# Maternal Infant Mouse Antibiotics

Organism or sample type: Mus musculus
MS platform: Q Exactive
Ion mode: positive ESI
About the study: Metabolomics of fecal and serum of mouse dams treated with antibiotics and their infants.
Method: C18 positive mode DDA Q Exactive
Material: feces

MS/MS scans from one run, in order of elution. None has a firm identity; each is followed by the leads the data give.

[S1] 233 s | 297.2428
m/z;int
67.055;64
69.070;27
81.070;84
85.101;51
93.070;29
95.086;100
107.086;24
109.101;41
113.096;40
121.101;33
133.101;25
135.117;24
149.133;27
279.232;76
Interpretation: Tentatively the lipid FA 18:1;O2 (C18H34O4, [M+H-H2O]+).
Peaks: 67.055: C5H7+ | 69.070: C5H9+ | 81.070: C6H9+ | 85.101: C6H13+ | 93.070: C7H9+ | 95.086: C7H11+ | 107.086: C8H11+ | 109.101: C8H13+ | 113.096: C7H13O+ | 133.101: C10H13+ | 135.117: C10H15+ | 149.133: C11H17+ | 279.232: C18H31O2+ (H2O lost)

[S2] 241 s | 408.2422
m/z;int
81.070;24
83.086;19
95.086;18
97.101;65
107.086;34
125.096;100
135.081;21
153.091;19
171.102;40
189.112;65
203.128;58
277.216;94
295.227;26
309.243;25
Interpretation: Ranked ion formulas (unconfirmed): C19H38NO6S+ (96% of fragment height). Assuming C19H38NO6S+: assigned ions: 309.243 C19H33O3+, 295.227 C18H31O3+, 277.216 C18H29O2+, 203.128 C10H19O4+, 189.112 C9H17O4+, 171.102 C9H15O3+, 153.091 C9H13O2+, 135.081 C9H11O+, 125.096 C8H13O+, 107.086 C8H11+, 97.101 C7H13+, 95.086 C7H11+, 83.086 C6H11+, 81.070 C6H9+.

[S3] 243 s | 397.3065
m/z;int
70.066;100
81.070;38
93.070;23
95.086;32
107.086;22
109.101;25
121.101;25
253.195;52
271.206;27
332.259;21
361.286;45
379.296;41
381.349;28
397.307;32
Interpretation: Tentative composition C22H41N2O4+. This scan alone may not settle the call.
Peaks: 70.066: C4H8N+ | 81.070: C6H9+ | 93.070: C7H9+ | 95.086: C7H11+ | 107.086: C8H11+ | 109.101: C8H13+ | 253.195: C19H25+ | 271.206: C19H27O+ | 332.259: C21H34NO2+ (CH7NO2 lost) | 361.286: C22H37N2O2+ (2 H2O lost) | 379.296: C22H39N2O3+ (H2O lost) | 397.307: precursor
